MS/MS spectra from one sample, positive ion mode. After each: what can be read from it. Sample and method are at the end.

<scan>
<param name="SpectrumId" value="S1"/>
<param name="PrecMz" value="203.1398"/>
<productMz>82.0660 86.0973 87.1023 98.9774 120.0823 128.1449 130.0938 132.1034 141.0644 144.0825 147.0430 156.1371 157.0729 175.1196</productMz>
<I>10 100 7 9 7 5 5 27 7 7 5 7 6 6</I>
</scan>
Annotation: [M+H]+ of C9H18N2O3; a weak lead is Ala-Leu, CC(C)CC(NC(=O)C(C)N)C(=O)O or something close to it. Likely class: Carboxylic acids and derivatives. RT = 0.6 min.
Fragment ions: 132.1034 C6H14NO2+ (loss of C3H5NO); 128.1449 C8H18N+ (loss of CHNO3); 120.0823 C8H10N+ (loss of CH9NO3); 86.0973 C5H12N+; 82.0660 C5H8N+
Ranked candidates for C9H18N2O3 [M+H]+: Ala-Leu, CC(C)CC(NC(=O)C(C)N)C(=O)O, p=0.51; Ala-Ile, CCC(C)C(NC(=O)C(C)N)C(=O)O, p=0.10; other, p=0.39

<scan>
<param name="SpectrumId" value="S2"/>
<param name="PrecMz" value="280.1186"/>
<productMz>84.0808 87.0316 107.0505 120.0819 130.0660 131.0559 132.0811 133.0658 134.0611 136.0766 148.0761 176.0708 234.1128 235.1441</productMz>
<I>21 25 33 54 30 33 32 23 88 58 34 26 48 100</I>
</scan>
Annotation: Ion C14H18NO5+, likely [M+H]+ of C14H17NO5; structure open. RT = 0.6 min.
Fragment ions: 234.1128 C13H16NO3+ (loss of CH2O2); 176.0708 C10H10NO2+; 148.0761 C9H10NO+; 136.0766 C8H10NO+; 134.0611 C8H8NO+; 133.0658 C9H9O+; 132.0811 C9H10N+; 130.0660 C9H8N+; 120.0819 C8H10N+; 107.0505 C7H7O+; 84.0808 C5H10N+

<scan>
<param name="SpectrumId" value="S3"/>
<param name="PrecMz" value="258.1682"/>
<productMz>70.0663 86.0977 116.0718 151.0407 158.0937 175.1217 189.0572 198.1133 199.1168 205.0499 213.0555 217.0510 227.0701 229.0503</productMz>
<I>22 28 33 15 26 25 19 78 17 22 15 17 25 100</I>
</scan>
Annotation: By mass alone: 86.0977 C5H12N+. Commonly read as 86.0977 (leucine or isoleucine immonium), though other structures fit. RT = 0.8 min

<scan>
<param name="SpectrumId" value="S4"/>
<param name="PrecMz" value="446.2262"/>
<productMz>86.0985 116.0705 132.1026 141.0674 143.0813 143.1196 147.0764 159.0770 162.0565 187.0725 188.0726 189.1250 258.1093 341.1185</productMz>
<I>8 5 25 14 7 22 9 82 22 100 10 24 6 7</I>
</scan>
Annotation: By mass alone: 159.0770 C6H11N2O3+, 147.0764 C5H11N2O3+, 143.0813 C6H11N2O2+, 116.0705 C5H10NO2+. RT = 1.7 min

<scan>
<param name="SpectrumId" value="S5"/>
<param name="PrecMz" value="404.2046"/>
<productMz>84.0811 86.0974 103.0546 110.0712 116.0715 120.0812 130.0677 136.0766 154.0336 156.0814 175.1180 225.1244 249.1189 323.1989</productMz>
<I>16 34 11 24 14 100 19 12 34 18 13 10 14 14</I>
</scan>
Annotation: Tentative composition C18H26N7O4+. This ion alone may not settle the call. RT = 2.5 min.
Fragment ions: 225.1244 C11H17N2O3+; 156.0814 C11H10N+; 136.0766 C8H10NO+; 120.0812 C8H10N+; 116.0715 C5H10NO2+; 110.0712 C5H8N3+; 103.0546 C8H7+; 86.0974 C5H12N+; 84.0811 C5H10N+

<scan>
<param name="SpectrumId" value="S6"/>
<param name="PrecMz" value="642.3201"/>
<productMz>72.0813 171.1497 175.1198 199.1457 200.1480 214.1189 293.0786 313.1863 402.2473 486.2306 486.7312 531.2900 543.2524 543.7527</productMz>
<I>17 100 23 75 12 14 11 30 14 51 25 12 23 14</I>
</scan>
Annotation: By mass alone: 72.0813 C4H10N+. RT = 2.5 min

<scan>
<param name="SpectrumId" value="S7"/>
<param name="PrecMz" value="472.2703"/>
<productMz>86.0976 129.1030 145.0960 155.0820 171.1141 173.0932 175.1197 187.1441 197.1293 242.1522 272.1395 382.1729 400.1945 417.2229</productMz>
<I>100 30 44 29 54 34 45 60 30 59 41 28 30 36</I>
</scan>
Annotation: By mass alone: 129.1030 C6H13N2O+, 86.0976 C5H12N+. Commonly read as 86.0976 (leucine or isoleucine immonium), though other structures fit. RT = 2.7 min

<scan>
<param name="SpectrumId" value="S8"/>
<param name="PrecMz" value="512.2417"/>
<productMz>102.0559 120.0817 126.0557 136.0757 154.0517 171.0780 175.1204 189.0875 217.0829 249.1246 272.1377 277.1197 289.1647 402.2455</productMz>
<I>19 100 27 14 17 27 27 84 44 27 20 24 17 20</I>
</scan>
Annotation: By mass alone: 126.0557 C6H8NO2+, 120.0817 C8H10N+, 102.0559 C4H8NO2+. Commonly read as 120.0817 (phenylalanine immonium), though other structures fit. RT = 2.8 min

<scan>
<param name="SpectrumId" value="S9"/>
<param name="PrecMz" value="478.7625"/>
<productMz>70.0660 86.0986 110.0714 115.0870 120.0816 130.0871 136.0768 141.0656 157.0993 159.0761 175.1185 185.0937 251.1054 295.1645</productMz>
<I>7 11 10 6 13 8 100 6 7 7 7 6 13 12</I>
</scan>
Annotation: By mass alone: 136.0768 C8H10NO+, 130.0871 C6H12NO2+, 120.0816 C8H10N+, 115.0870 C5H11N2O+, 110.0714 C5H8N3+, 70.0660 C4H8N+. Commonly read as 136.0768 (tyrosine immonium), though other structures fit. RT = 2.9 min

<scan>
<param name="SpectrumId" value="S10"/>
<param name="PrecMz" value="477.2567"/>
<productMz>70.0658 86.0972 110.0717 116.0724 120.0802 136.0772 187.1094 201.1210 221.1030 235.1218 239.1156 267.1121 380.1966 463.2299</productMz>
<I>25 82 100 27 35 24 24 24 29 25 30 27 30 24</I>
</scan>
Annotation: By mass alone: 136.0772 C8H10NO+, 110.0717 C5H8N3+, 86.0972 C5H12N+, 70.0658 C4H8N+. Commonly read as 136.0772 (tyrosine immonium), 110.0717 (histidine immonium), 86.0972 (leucine or isoleucine immonium), though other structures fit. RT = 2.9 min

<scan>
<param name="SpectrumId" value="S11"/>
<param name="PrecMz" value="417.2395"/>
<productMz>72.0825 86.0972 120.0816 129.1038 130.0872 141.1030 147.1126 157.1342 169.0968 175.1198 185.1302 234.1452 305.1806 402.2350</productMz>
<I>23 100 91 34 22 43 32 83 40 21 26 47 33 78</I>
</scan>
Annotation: By mass alone: 130.0872 C6H12NO2+, 120.0816 C8H10N+, 86.0972 C5H12N+. Commonly read as 120.0816 (phenylalanine immonium), 86.0972 (leucine or isoleucine immonium), though other structures fit. RT = 3.0 min

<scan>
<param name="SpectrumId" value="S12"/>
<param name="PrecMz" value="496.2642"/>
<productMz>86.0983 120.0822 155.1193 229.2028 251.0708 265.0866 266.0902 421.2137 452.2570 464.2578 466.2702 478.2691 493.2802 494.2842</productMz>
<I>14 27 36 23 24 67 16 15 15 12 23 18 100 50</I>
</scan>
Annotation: By mass alone: 155.1193 C8H15N2O+, 120.0822 C8H10N+. Commonly read as 120.0822 (phenylalanine immonium), though other structures fit. RT = 3.0 min

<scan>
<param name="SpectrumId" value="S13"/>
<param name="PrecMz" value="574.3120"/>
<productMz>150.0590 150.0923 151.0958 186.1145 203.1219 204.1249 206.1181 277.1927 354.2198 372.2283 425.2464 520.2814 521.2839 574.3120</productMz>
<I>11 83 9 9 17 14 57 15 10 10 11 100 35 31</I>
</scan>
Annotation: Losses from the precursor: 3 H2O to 520.2814. By mass alone: 150.0923 C9H12NO+. RT = 3.1 min

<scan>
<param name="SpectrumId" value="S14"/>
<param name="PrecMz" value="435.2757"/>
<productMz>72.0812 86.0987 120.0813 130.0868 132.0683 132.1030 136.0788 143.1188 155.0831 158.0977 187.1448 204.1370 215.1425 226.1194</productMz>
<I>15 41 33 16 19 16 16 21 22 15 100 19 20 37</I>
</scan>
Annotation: By mass alone: 158.0977 C11H12N+, 143.1188 C7H15N2O+, 132.1030 C6H14NO2+, 120.0813 C8H10N+, 72.0812 C4H10N+. Commonly read as 120.0813 (phenylalanine immonium), though other structures fit. RT = 3.2 min

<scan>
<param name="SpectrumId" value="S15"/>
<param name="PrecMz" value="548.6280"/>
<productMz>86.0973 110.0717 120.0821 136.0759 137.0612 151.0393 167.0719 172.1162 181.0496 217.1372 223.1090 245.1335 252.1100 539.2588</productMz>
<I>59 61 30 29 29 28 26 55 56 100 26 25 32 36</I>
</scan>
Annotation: By mass alone: 167.0719 C9H11O3+, 137.0612 C8H9O2+, 120.0821 C8H10N+, 110.0717 C5H8N3+, 86.0973 C5H12N+. Commonly read as 120.0821 (phenylalanine immonium), 110.0717 (histidine immonium), 86.0973 (leucine or isoleucine immonium), though other structures fit. RT = 3.3 min

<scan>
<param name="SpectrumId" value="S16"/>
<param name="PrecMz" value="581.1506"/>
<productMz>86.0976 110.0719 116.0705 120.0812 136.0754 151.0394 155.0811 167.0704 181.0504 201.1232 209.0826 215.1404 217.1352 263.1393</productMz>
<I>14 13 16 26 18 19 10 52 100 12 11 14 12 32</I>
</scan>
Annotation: By mass alone: 120.0812 C8H10N+, 116.0705 C5H10NO2+, 86.0976 C5H12N+. Commonly read as 120.0812 (phenylalanine immonium), though other structures fit. RT = 3.3 min

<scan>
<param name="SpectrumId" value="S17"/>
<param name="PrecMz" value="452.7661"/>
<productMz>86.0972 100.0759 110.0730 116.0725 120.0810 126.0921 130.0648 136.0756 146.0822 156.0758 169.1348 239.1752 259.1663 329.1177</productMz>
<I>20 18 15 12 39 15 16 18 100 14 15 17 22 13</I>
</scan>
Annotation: By mass alone: 169.1348 C9H17N2O+, 146.0822 C6H12NO3+, 126.0921 C7H12NO+, 120.0810 C8H10N+, 86.0972 C5H12N+. Commonly read as 120.0810 (phenylalanine immonium), 86.0972 (leucine or isoleucine immonium), though other structures fit. RT = 3.3 min

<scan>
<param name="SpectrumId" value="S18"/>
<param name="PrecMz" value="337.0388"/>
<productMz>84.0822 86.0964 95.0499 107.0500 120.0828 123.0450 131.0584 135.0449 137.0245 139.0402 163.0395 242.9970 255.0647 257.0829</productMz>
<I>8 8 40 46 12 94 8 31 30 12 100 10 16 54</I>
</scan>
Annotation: Ion C15H13O7S+, likely [M+H]+ of C15H12O7S; structure open. RT = 3.4 min.
Fragment ions: 257.0829 C15H13O4+ (loss of SO3); 242.9970 C9H7O6S+ (loss of C6H6O); 163.0395 C9H7O3+; 139.0402 C7H7O3+; 137.0245 C7H5O3+; 135.0449 C8H7O2+; 123.0450 C7H7O2+; 107.0500 C7H7O+; 95.0499 C6H7O+
Ranked candidates for C15H12O7S [M+H]+: O=C1c2ccc(O)cc2OCC1c1ccc(OS(=O)(=O)O)cc1 (in silico), p=0.06; O=C1c2ccc(OS(=O)(=O)O)cc2OCC1c1ccc(O)cc1 (in silico), p=0.04; other, p=0.90

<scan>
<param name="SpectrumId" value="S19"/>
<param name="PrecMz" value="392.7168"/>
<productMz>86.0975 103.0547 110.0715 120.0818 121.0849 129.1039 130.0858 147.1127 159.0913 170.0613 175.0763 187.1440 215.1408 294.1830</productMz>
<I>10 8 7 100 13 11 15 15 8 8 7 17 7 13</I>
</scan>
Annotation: By mass alone: 147.1127 C6H15N2O2+, 120.0818 C8H10N+, 110.0715 C5H8N3+, 103.0547 C8H7+, 86.0975 C5H12N+. Commonly read as 120.0818 (phenylalanine immonium), though other structures fit. RT = 3.4 min

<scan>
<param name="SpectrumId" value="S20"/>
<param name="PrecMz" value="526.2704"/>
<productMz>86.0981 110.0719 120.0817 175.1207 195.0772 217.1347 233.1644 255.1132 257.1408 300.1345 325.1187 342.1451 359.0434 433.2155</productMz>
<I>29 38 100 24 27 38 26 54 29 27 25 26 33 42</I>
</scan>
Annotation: By mass alone: 120.0817 C8H10N+. Commonly read as 120.0817 (phenylalanine immonium), though other structures fit. RT = 3.5 min

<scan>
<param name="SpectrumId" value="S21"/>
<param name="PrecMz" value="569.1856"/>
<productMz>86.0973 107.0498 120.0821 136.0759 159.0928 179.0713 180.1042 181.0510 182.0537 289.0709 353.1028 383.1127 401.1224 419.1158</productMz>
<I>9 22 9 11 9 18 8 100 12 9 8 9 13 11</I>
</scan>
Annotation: Formula candidates: C22H29N6O12+ (96% of fragment height). By mass alone: 159.0928 C10H11N2+, 120.0821 C8H10N+, 107.0498 C7H7O+, 86.0973 C5H12N+. RT = 3.6 min

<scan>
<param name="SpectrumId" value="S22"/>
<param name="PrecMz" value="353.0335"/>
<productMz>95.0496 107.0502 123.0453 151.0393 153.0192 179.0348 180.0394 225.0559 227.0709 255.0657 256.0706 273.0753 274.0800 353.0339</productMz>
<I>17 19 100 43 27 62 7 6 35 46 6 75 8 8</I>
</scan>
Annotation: Ion C15H13O8S+, likely [M+H]+ of C15H12O8S; structure open. RT = 3.6 min.
Fragment ions: 353.0339 precursor; 255.0657 C15H11O4+ (loss of H2O4S); 227.0709 C14H11O3+; 225.0559 C14H9O3+; 179.0348 C9H7O4+; 153.0192 C7H5O4+; 151.0393 C8H7O3+; 123.0453 C7H7O2+; 107.0502 C7H7O+; 95.0496 C6H7O+

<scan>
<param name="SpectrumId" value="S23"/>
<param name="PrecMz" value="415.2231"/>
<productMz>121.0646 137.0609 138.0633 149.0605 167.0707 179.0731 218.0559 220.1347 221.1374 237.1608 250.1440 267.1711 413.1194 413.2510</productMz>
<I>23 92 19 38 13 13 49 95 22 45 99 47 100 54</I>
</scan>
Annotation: Ion C23H31N2O5+, likely [M+H]+ of C23H30N2O5; structure open. RT = 3.8 min.
Fragment ions: 267.1711 C14H23N2O3+; 250.1440 C14H20NO3+; 237.1608 C13H21N2O2+; 220.1347 C13H18NO2+; 179.0731 C13H9N+•; 167.0707 C9H11O3+; 149.0605 C9H9O2+; 137.0609 C8H9O2+; 121.0646 C8H9O+
Ranked candidates for C23H30N2O5 [M+H]+: COc1cc(CCC(=O)NCCCCNC(=O)CCc2ccc(O)cc2)ccc1O (in silico), p=0.19; other, p=0.81

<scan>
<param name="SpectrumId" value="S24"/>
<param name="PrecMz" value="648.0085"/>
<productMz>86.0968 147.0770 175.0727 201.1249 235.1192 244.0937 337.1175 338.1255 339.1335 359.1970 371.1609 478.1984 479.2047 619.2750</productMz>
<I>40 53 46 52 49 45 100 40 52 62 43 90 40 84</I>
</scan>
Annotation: By mass alone: 147.0770 C5H11N2O3+, 86.0968 C5H12N+. Commonly read as 86.0968 (leucine or isoleucine immonium), though other structures fit. RT = 3.8 min

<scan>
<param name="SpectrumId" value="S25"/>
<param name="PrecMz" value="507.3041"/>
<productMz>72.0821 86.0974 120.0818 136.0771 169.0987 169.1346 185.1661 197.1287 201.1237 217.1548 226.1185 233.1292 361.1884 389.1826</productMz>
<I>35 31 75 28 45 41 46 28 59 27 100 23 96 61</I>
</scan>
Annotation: Formula candidates: C22H43N4O9+ (81% of fragment height). By mass alone: 169.1346 C9H17N2O+, 136.0771 C8H10NO+, 120.0818 C8H10N+, 86.0974 C5H12N+. Commonly read as 136.0771 (tyrosine immonium), 120.0818 (phenylalanine immonium), 86.0974 (leucine or isoleucine immonium), though other structures fit. RT = 3.8 min

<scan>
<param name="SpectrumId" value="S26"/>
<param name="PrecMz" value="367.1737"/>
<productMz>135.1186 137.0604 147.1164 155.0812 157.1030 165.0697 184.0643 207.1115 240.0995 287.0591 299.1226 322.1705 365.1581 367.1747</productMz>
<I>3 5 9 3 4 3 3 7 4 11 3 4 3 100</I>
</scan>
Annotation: Composition C17H28NaO7+; not identified further. This ion alone may not settle the call. RT = 3.9 min

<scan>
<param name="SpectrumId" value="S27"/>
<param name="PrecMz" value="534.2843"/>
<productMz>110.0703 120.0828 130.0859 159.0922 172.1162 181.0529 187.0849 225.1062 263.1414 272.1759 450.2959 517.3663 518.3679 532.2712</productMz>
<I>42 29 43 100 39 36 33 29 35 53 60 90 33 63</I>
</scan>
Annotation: By mass alone: 159.0922 C10H11N2+. Commonly read as 159.0922 (tryptophan immonium), though other structures fit. RT = 3.9 min

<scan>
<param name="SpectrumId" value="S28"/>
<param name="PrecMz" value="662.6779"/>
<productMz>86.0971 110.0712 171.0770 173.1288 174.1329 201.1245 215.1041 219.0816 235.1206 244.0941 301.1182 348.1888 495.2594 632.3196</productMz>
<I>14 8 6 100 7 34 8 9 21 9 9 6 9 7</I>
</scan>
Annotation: By mass alone: 171.0770 C7H11N2O3+, 110.0712 C5H8N3+, 86.0971 C5H12N+. RT = 3.9 min

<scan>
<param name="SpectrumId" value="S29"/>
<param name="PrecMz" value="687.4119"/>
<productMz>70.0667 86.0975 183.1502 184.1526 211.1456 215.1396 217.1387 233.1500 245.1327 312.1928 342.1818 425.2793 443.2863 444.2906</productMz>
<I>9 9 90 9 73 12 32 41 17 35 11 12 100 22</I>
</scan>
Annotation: Ion C32H59N6O8S+, likely [M+H]+ of C32H58N6O8S; structure open. RT = 4.0 min.
Fragment ions: 312.1928 C15H26N3O4+; 233.1500 C10H21N2O4+; 217.1387 C10H21N2OS+; 215.1396 C10H19N2O3+; 211.1456 C11H19N2O2+; 183.1502 C10H19N2O+; 86.0975 C5H12N+

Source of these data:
Species: Mus musculus
Instrument: maXis
Time: day 11
Material: feces
Sex: male
Method: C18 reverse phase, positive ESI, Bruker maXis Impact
Treatment: Salmonella infection
Health: unhealthy (Salmonella infected)
Extract: 50% methanol
Title: SEED - Mouse Fecal Samples
